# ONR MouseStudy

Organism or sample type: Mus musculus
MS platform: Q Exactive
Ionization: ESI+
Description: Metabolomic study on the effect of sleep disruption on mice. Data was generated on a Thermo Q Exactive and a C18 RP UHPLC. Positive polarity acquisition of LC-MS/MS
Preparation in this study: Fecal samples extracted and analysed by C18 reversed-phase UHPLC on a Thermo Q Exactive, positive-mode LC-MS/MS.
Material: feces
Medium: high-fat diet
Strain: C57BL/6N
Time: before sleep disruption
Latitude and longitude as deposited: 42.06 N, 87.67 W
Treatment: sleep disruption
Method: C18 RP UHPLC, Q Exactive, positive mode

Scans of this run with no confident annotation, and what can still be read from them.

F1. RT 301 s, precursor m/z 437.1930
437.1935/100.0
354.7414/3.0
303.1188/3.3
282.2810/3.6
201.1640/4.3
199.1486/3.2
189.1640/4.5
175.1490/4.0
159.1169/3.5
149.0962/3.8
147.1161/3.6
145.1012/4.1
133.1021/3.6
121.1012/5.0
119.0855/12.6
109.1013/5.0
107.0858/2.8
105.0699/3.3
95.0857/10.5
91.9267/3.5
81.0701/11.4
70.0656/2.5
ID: By mass alone: 159.1169 C12H15+, 145.1012 C11H13+, 133.1021 C10H13+, 121.1012 C9H13+, 119.0855 C9H11+, 109.1013 C8H13+, 107.0858 C8H11+, 105.0699 C8H9+, 95.0857 C7H11+, 81.0701 C6H9+, 70.0656 C4H8N+. Often a marker: 70.0656 (proline immonium); isomers are possible.

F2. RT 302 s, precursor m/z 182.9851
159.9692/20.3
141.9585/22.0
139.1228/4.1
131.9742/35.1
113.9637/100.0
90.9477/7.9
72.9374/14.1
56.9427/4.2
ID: Reads as inorganic or metal-containing ion.

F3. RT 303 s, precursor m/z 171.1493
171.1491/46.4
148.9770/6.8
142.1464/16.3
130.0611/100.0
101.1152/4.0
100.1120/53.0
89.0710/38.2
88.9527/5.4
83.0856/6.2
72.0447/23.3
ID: Ion C9H19N2O+, likely [M+H]+ of C9H18N2O; structure open.
Assigned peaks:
- 72.0447: C3H6NO+ (loss of C6H13N)
- 83.0856: C6H11+ (loss of C3H8N2O)
- 89.0710: C3H9N2O+ (loss of C6H10)
- 100.1120: C6H14N+ (loss of C3H5NO)
- 171.1491: C9H19N2O+ (precursor)

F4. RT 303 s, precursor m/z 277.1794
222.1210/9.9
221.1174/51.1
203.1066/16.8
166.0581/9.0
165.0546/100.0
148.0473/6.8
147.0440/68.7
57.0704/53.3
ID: Likely 3,5-Di-tert-butyl-4-hydroxycinnamic acid, (E)-, CC(C)(C)c1cc(C=CC(=O)O)cc(C(C)(C)C)c1O (C17H24O3, [M+H]+). Likely class: Cinnamic acids and derivatives.
Assigned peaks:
- 57.0704: C4H9+ from *C(C)(C)C
- 147.0440: C9H7O2+ coumaroyl acylium
- 165.0546: C9H9O3+ (loss of C8H16)
- 203.1066: C13H15O2+ (loss of C4H10O)
- 221.1174: C13H17O3+ from *c1cc(C=CC(=O)O)cc(C(C)(C)C)c1O
Structure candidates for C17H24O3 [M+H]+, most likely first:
- 3,5-Di-tert-butyl-4-hydroxycinnamic acid, (E)-, CC(C)(C)c1cc(C=CC(=O)O)cc(C(C)(C)C)c1O: 71%
- 6,8-ditert-butyl-2-hydroxy-2,3-dihydrochromen-4-one, CC(C)(C)c1cc2c(c(C(C)(C)C)c1)OC(O)CC2=O: 4%
- not listed: 25%

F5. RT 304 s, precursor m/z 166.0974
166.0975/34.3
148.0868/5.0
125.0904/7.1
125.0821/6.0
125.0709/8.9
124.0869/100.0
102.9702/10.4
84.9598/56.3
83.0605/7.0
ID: Ion C8H12N3O+, likely [M+H]+ of C8H11N3O; structure open.
Assigned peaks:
- 83.0605: C4H7N2+ (loss of C4H5NO)
- 124.0869: C6H10N3+ (loss of C2H2O)
- 125.0709: C6H9N2O+ (loss of C2H3N)
- 148.0868: C8H10N3+ (loss of H2O)
- 166.0975: C8H12N3O+ (precursor)
Structure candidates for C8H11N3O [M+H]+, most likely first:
- N-(2,4-diaminophenyl)acetamide, CC(=O)Nc1ccc(N)cc1N: 8%
- CC(=O)Nc1cnc(C)nc1C (in silico): 5%
- N-(2,5-dimethylpyrimidin-4-yl)acetamide, CC(=O)Nc1nc(C)ncc1C (in silico): 3%
- not listed: 84%

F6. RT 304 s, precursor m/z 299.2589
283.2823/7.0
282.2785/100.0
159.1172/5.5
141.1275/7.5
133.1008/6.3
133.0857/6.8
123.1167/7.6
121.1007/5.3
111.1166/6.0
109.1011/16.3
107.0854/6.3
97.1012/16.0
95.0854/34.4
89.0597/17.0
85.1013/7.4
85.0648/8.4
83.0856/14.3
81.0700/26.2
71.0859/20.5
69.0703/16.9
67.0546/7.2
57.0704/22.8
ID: Ion C18H35O3+, likely [M+H]+ of C18H34O3; structure open.
Assigned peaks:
- 57.0704: C4H9+
- 67.0546: C5H7+
- 69.0703: C5H9+
- 71.0859: C5H11+
- 81.0700: C6H9+
- 83.0856: C6H11+
- 85.0648: C5H9O+
- 85.1013: C6H13+
- 95.0854: C7H11+
- 97.1012: C7H13+
- 107.0854: C8H11+ (loss of C10H24O3)
- 109.1011: C8H13+ (loss of C10H22O3)
- 111.1166: C8H15+ (loss of C10H20O3)
- 121.1007: C9H13+ (loss of C9H22O3)
- 123.1167: C9H15+ (loss of C9H20O3)
- 133.1008: C10H13+ (loss of C8H22O3)
- 141.1275: C9H17O+ (loss of C9H18O2)
- 159.1172: C12H15+ (loss of C6H20O3)
Structure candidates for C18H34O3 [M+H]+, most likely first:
- FA 18:1+1O, CCCCCCCCC1OC1CCCCCCCC(=O)O: 8%
- not listed: 92%

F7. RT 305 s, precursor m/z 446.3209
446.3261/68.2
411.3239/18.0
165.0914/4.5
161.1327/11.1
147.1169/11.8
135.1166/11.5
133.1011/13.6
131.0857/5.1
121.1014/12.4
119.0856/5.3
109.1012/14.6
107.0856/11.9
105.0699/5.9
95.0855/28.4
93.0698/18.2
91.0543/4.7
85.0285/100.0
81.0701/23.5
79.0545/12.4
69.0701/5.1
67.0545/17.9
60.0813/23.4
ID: By mass alone: 161.1327 C12H17+, 147.1169 C11H15+, 135.1166 C10H15+, 133.1011 C10H13+, 131.0857 C10H11+, 121.1014 C9H13+, 119.0856 C9H11+, 109.1012 C8H13+, 107.0856 C8H11+, 105.0699 C8H9+, 95.0855 C7H11+, 93.0698 C7H9+, 85.0285 C4H5O2+, 81.0701 C6H9+, 79.0545 C6H7+, 69.0701 C5H9+, 67.0545 C5H7+, 60.0813 C3H10N+. Often a marker: 85.0285 (the acylcarnitine marker); isomers are possible.

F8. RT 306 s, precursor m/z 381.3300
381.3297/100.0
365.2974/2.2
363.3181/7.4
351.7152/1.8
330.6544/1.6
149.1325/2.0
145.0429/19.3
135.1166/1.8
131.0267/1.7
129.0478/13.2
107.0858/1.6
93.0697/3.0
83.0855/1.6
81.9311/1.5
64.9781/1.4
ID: Neutral losses: H2O to 363.3181. By mass alone: 149.1325 C11H17+, 135.1166 C10H15+, 107.0858 C8H11+, 93.0697 C7H9+, 83.0855 C6H11+.

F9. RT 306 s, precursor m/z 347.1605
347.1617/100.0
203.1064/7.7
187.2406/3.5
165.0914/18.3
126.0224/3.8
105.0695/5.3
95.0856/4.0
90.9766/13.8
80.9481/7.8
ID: By mass alone: 105.0695 C8H9+, 95.0856 C7H11+.

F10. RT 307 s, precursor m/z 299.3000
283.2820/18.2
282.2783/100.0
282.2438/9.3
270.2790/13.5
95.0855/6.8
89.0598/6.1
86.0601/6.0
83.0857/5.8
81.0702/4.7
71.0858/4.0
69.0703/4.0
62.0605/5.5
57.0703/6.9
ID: By mass alone: 95.0855 C7H11+, 89.0598 C4H9O2+, 86.0601 C4H8NO+, 83.0857 C6H11+, 62.0605 C2H8NO+, 57.0703 C4H9+.

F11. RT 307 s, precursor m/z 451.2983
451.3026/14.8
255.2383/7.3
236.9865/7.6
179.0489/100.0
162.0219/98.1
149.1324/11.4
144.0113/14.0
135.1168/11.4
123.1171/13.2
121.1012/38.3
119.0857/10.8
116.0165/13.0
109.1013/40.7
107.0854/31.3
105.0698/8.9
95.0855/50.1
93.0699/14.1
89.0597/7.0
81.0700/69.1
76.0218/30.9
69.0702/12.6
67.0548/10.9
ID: Ion C25H43N2O3S+, likely [M+H]+ of C25H42N2O3S; structure open. Likely class: Carboxylic acids and derivatives.
Assigned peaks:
- 67.0548: C5H7+
- 69.0702: C5H9+
- 76.0218: C2H6NS+
- 81.0700: C6H9+
- 93.0699: C7H9+
- 95.0855: C7H11+
- 105.0698: C8H9+
- 107.0854: C8H11+
- 109.1013: C8H13+
- 116.0165: C4H6NOS+
- 119.0857: C9H11+
- 121.1012: C9H13+
- 123.1171: C9H15+
- 135.1168: C10H15+
- 144.0113: C5H6NO2S+
- 149.1324: C11H17+
- 162.0219: C5H8NO3S+
- 451.3026: C25H43N2O3S+ (precursor)
Structure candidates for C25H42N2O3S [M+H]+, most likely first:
- S-[(2E,6E,10E)-geranylgeranyl]-cysteinylglycine, CC(C)=CCCC(C)=CCCC(C)=CCCC(C)=CCSCC(N)C(=O)NCC(=O)O: 47%
- not listed: 53%

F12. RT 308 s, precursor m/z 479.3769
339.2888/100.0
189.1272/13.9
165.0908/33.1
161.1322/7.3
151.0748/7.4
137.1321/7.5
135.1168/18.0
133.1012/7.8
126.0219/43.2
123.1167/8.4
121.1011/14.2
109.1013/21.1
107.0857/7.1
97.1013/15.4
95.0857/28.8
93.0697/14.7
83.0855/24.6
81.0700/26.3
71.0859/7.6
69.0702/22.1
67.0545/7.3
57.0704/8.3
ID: By mass alone: 161.1322 C12H17+, 137.1321 C10H17+, 135.1168 C10H15+, 133.1012 C10H13+, 123.1167 C9H15+, 121.1011 C9H13+, 109.1013 C8H13+, 107.0857 C8H11+, 97.1013 C7H13+, 95.0857 C7H11+, 93.0697 C7H9+, 83.0855 C6H11+, 81.0700 C6H9+, 71.0859 C5H11+, 69.0702 C5H9+, 67.0545 C5H7+, 57.0704 C4H9+.

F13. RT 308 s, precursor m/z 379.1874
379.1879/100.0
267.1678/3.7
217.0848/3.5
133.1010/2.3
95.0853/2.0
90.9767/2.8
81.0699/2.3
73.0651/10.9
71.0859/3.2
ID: By mass alone: 133.1010 C10H13+, 95.0853 C7H11+, 81.0699 C6H9+, 71.0859 C5H11+. Tentative formulas, best first: C19H27N2O6+ 0.08.

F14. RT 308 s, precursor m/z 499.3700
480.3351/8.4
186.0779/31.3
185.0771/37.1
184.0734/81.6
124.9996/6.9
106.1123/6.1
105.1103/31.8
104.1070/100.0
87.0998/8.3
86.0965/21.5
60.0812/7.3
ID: By mass alone: 104.1070 C5H14NO+, 86.0965 C5H12N+, 60.0812 C3H10N+. Often a marker: 104.1070 (choline); isomers are possible.

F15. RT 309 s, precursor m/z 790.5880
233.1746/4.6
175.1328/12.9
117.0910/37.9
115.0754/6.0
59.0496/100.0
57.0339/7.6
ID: Likely CC(O)COC(C)COC(C)COC(C)COC(C)COC(C)COC(C)COC(C)COC(C)COC(C)COC(C)COC(C)COC(C)CO (C39H80O14, [M+NH4]+). Likely class: Organooxygen compounds.
Assigned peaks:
- 57.0339: C3H5O+
- 59.0496: C3H7O+
- 115.0754: C6H11O2+
- 117.0910: C6H13O2+
- 175.1328: C9H19O3+
- 233.1746: C12H25O4+
Structure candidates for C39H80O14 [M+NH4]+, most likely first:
- CC(O)COC(C)COC(C)COC(C)COC(C)COC(C)COC(C)COC(C)COC(C)COC(C)COC(C)COC(C)COC(C)CO: 77%
- not listed: 23%

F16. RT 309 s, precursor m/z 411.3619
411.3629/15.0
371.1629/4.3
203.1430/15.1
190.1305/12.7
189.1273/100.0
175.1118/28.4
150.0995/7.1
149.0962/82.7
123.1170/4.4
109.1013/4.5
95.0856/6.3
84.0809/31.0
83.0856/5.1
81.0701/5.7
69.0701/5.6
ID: By mass alone: 95.0856 C7H11+, 84.0809 C5H10N+, 83.0856 C6H11+, 81.0701 C6H9+, 69.0701 C5H9+. Often a marker: 84.0809 (lysine or pipecolate immonium); isomers are possible.

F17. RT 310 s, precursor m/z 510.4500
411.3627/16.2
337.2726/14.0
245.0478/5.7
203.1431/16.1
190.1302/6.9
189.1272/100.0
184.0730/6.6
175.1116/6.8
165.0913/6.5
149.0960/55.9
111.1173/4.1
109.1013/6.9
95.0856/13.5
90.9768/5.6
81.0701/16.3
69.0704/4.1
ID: Tentative formulas, best first: C31H60NO4+ 0.75. Assuming C31H60NO4+: main product ions: 411.3627 C29H47O+, 337.2726 C21H37O3+, 203.1431 C14H19O+, 189.1272 C13H17O+, 175.1116 C12H15O+, 165.0913 C10H13O2+, 149.0960 C10H13O+, 111.1173 C8H15+, 109.1013 C8H13+, 95.0856 C7H11+, 81.0701 C6H9+, 69.0704 C5H9+.

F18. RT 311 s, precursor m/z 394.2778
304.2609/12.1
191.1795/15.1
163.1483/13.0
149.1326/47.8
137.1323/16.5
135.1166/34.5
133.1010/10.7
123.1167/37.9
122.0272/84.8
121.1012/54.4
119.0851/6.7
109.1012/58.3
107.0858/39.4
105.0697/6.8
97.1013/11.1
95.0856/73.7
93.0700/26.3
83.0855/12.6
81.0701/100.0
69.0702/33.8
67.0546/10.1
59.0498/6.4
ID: [M+H]+ of C23H39NO2S; best candidate, uncertain: S-geranylgeranyl-cysteine, CC(C)=CCCC(C)=CCCC(C)=CCCC(C)=CCSCC(N)C(=O)O. Likely class: Prenol lipids.
Assigned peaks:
- 59.0498: C3H7O+
- 67.0546: C5H7+
- 69.0702: C5H9+
- 81.0701: C6H9+
- 83.0855: C6H11+
- 93.0700: C7H9+
- 95.0856: C7H11+
- 97.1013: C7H13+
- 105.0697: C8H9+
- 107.0858: C8H11+
- 109.1012: C8H13+
- 119.0851: C9H11+
- 121.1012: C9H13+
- 122.0272: C3H8NO2S+
- 123.1167: C9H15+
- 133.1010: C10H13+
- 135.1166: C10H15+
- 137.1323: C10H17+
- 149.1326: C11H17+
- 163.1483: C12H19+
- 191.1795: C14H23+
Structure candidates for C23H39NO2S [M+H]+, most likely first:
- S-geranylgeranyl-cysteine, CC(C)=CCCC(C)=CCCC(C)=CCCC(C)=CCSCC(N)C(=O)O: 59%
- CC(C)=CCCC(C)=CCC(C=C(C)CCC=C(C)C)SCC(N)C(=O)O: 6%
- CC(C)=CCCC(C)=CCCC(C)=CCCC(C)=CCNC(CS)C(=O)O: 5%
- CC(C)=CCCC(C)=CCCC(C)=CCCC(C)=CCOC(=O)C(N)CS: 3%
- not listed: 27%

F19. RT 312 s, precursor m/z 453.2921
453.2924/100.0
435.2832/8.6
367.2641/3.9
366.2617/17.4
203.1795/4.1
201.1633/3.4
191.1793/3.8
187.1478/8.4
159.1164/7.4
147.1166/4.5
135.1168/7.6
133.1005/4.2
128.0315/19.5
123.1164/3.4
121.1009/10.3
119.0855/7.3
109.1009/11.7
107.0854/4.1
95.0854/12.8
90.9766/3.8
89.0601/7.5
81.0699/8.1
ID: Ion C22H42N2NaO6+, likely [M+Na]+ of C22H42N2O6; structure open. Another ion of the same compound would help confirm this.
Assigned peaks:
- 81.0699: C6H9+
- 95.0854: C7H11+
- 107.0854: C8H11+
- 109.1009: C8H13+
- 119.0855: C9H11+
- 121.1009: C9H13+
- 123.1164: C9H15+
- 128.0315: C3H7NNaO3+
- 133.1005: C10H13+
- 135.1168: C10H15+
- 147.1166: C11H15+
- 159.1164: C12H15+
- 187.1478: C14H19+
- 191.1793: C14H23+
- 201.1633: C15H21+
- 203.1795: C15H23+
- 435.2832: C22H40N2NaO5+ (loss of H2O)
- 453.2924: C22H42N2NaO6+ (precursor)

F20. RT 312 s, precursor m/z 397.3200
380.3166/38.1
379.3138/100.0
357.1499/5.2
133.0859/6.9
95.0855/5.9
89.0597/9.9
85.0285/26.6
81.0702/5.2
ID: By mass alone: 95.0855 C7H11+, 89.0597 C4H9O2+, 85.0285 C4H5O2+, 81.0702 C6H9+.

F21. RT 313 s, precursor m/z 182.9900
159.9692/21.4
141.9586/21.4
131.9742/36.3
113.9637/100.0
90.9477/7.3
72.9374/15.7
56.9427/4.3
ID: Reads as inorganic or metal-containing ion.

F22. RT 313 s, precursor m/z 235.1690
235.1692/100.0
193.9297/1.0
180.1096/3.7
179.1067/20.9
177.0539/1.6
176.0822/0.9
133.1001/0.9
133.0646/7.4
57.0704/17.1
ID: [M+H]+ of C15H22O2; a weak lead is 3,5-Ditert-butyl-4-hydroxybenzaldehyde, CC(C)(C)c1cc(C=O)cc(C(C)(C)C)c1O or something close to it.
Assigned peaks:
- 57.0704: C4H9+ (loss of C11H14O2)
- 133.0646: C9H9O+ (loss of C6H14O)
- 133.1001: C10H13+ (loss of C5H10O2)
- 179.1067: C11H15O2+ (loss of C4H8)
- 235.1692: C15H23O2+ (precursor)
Structure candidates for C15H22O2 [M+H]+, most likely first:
- 3,5-Ditert-butyl-4-hydroxybenzaldehyde, CC(C)(C)c1cc(C=O)cc(C(C)(C)C)c1O: 38%
- 3,5-Di-tert-butylsalicylaldehyde, CC(C)(C)c1cc(C=O)c(O)c(C(C)(C)C)c1: 19%
- 3,5-Di-tert-butylbenzoic acid, CC(C)(C)c1cc(C(=O)O)cc(C(C)(C)C)c1: 3%
- not listed: 40%
